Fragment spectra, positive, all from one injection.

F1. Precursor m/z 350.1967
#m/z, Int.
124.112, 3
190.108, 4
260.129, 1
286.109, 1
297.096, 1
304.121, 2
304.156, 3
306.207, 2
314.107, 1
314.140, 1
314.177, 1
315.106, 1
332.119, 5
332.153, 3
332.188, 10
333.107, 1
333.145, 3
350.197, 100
Ion formula probably C19H28NO5+. This scan alone may not settle the call. Elutes at 3.3 min.

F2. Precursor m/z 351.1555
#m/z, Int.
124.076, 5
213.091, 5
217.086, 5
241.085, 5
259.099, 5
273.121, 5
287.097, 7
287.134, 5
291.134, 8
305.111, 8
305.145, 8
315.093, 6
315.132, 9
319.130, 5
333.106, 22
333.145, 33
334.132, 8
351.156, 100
Ion formula probably C17H23N2O6+. This scan alone may not settle the call. (p = 0.80). Elutes at 3.1 min.
Peak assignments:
- 124.076 C7H10NO+
- 213.091 C14H13O2+
- 217.086 C13H13O3+
- 273.121 C12H19NO6+•
- 291.134 C15H19N2O4+ (loss of C2H4O2)
- 319.130 C16H19N2O5+ (loss of CH4O)
- 333.145 C17H21N2O5+ (loss of H2O)
- 351.156 precursor

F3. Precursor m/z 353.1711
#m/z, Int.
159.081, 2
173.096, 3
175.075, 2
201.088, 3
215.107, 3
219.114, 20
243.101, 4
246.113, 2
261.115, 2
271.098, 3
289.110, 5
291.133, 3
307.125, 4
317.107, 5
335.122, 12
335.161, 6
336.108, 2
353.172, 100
Ion formula probably C17H25N2O6+. This ion alone may not settle the call. (p = 0.62). Elutes at 3.4 min.
Peak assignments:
- 159.081 C11H11O+
- 173.096 C12H13O+
- 175.075 C11H11O2+
- 201.088 C8H13N2O4+
- 215.107 C14H15O2+
- 219.114 C12H15N2O2+
- 243.101 C15H15O3+
- 246.113 C14H16NO3+
- 335.161 C17H23N2O5+ (loss of H2O)
- 353.172 precursor

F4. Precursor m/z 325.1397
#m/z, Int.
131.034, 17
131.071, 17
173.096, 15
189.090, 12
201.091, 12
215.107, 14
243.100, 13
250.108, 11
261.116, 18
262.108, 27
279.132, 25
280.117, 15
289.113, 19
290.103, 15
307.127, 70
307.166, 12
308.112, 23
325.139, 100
Ion formula probably C15H21N2O6+. This scan alone may not settle the call. (p = 0.89). Elutes at 3.5 min.
Peak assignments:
- 131.034 C5H7O4+
- 131.071 C6H11O3+
- 173.096 C12H13O+
- 189.090 C12H13O2+
- 201.091 C13H13O2+
- 215.107 C14H15O2+
- 250.108 C13H16NO4+ (loss of C2H5NO2)
- 262.108 C14H16NO4+ (loss of CH5NO2)
- 290.103 C15H16NO5+ (loss of H2O + NH3)
- 325.139 precursor

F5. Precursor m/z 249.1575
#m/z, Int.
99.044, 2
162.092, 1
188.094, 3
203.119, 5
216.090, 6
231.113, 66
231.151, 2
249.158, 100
Ion formula C12H22N2NaO2+; adduct and structure open. This ion alone may not settle the call. Elutes at 3.2 min.

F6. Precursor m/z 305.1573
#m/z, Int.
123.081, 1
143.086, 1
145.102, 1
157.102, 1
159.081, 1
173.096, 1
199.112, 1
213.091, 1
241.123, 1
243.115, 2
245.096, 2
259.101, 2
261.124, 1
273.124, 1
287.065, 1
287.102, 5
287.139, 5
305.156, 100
Low-mass fragments fit 157.102 C12H13+, 145.102 C11H13+, 143.086 C11H11+, 123.081 C8H11O+. Elutes at 3.2 min.

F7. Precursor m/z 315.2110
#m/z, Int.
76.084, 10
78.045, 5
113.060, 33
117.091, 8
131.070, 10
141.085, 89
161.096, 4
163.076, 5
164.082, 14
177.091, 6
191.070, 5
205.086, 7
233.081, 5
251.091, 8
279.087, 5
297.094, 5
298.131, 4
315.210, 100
Low-mass fragments fit 117.091 C6H13O2+, 113.060 C6H9O2+. Elutes at 3.5 min.

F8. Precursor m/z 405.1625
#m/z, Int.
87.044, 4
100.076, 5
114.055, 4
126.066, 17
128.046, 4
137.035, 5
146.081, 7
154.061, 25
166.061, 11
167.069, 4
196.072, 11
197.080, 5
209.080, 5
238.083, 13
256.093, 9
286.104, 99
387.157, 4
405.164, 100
Low-mass fragments fit 154.061 C6H8N3O2+, 146.081 C6H12NO3+, 126.066 C5H8N3O+, 100.076 C5H10NO+. Candidate ion formulas, none certain: C15H25N4O9+ (score 0.15, explains 93%). Elutes at 3.3 min.

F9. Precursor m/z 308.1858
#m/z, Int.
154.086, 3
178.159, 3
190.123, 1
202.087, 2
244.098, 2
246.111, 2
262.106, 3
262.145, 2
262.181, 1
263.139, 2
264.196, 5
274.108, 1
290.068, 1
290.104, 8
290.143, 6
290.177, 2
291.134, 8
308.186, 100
Ion formula C17H26NO4+; adduct and structure open. This scan alone may not settle the call. Elutes at 3.5 min.

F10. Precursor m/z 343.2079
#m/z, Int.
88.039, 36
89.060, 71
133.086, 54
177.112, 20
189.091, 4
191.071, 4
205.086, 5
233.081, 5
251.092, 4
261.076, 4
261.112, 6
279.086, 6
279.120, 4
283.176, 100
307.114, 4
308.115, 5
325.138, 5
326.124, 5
Tentatively NC(=O)OCCOCCOCCOCCOCCOCCO (C13H27NO8, [M+NH4]+). Class: Carboxylic acids and derivatives. (p = 0.59). Elutes at 3.5 min.
Candidates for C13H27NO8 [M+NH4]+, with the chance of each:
- 0.59 NC(=O)OCCOCCOCCOCCOCCOCCO
- 0.41 none of these
Peak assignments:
- 88.039 C3H6NO2+
- 89.060 C4H9O2+
- 133.086 C6H13O3+
- 177.112 C8H17O4+
- 283.176 C12H27O7+ (loss of CH4N2O)

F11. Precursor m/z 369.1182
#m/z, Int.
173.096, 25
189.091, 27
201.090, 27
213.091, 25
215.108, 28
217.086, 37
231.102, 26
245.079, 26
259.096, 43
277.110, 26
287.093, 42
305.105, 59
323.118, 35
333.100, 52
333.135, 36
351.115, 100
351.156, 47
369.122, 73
Ion formula probably C17H21O9+. Elutes at 3.2 min.

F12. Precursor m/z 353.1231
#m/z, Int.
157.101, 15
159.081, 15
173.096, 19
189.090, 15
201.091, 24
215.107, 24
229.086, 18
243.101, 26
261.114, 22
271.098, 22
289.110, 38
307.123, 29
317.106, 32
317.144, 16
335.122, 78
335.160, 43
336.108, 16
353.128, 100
Low-mass fragments fit 157.101 C12H13+. Elutes at 3.5 min.

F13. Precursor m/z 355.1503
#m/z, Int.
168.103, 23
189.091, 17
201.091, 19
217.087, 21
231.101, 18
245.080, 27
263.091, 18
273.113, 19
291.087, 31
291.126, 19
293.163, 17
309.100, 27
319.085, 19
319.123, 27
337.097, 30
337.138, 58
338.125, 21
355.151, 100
Ion formula C16H23N2O7+; adduct and structure open. This ion alone may not settle the call. (p = 0.97). Elutes at 3.2 min.
Peak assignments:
- 168.103 C9H14NO2+
- 189.091 C12H13O2+
- 201.091 C13H13O2+
- 217.087 C13H13O3+
- 231.101 C14H15O3+
- 245.080 C14H13O4+
- 263.091 C14H15O5+ (loss of C2H8N2O2)
- 291.087 C15H15O6+ (loss of CH8N2O)
- 355.151 precursor

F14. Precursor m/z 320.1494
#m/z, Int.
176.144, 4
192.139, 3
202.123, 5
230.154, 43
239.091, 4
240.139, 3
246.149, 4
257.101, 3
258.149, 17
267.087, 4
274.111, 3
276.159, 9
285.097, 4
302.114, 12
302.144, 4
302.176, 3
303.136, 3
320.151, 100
Ion C17H22NO5+, likely [M+H]+ of C17H21NO5; structure open. (p = 0.85). Elutes at 3.2 min.
Peak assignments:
- 176.144 C12H18N+
- 192.139 C12H18NO+
- 202.123 C13H16NO+
- 230.154 C15H20NO+ (loss of C2H2O4)
- 239.091 C12H15O5+ (loss of C5H7N)
- 240.139 C16H18NO+ (loss of CH4O4)
- 246.149 C15H20NO2+ (loss of C2H2O3)
- 258.149 C16H20NO2+ (loss of CH2O3)
- 276.159 C16H22NO3+ (loss of CO2)
- 320.151 precursor

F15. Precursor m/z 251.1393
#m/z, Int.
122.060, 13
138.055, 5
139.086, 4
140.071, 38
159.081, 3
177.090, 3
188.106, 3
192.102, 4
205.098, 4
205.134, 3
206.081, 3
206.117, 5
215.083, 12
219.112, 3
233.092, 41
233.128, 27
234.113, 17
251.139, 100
Ion C13H19N2O3+, likely [M+H]+ of C13H18N2O3; structure open. (p = 0.89). Elutes at 3.0 min.
Candidates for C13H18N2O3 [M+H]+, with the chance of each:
- 0.14 Cladosin C (major tautomer), CC(C)=C1NC(=O)C(C(=N)C=CCC(C)O)=C1O
- 0.86 none of these
Peak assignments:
- 122.060 C7H8NO+
- 138.055 C7H8NO2+
- 139.086 C7H11N2O+
- 140.071 C7H10NO2+
- 159.081 C11H11O+ (loss of C2H8N2O2)
- 188.106 C12H14NO+ (loss of CH5NO2)
- 192.102 C11H14NO2+ (loss of C2H5NO)
- 205.098 C11H13N2O2+ (loss of C2H6O)
- 205.134 C12H17N2O+ (loss of CH2O2)
- 206.081 C11H12NO3+ (loss of C2H7N)
- 206.117 C12H16NO2+ (loss of CH3NO)
- 219.112 C12H15N2O2+ (loss of CH4O)
- 233.128 C13H17N2O2+ (loss of H2O)
- 234.113 C13H16NO3+ (loss of NH3)
- 251.139 precursor

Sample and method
Source given for the study: environmental samples
Acquired on: Q Exactive
Study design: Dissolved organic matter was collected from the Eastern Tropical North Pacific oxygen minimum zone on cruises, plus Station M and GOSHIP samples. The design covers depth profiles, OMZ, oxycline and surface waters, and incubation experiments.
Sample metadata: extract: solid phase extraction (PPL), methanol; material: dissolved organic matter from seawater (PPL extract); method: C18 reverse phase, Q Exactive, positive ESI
Project: Lab ETNP 2017 and 2018
Keywords: DOM, marine metabolomes
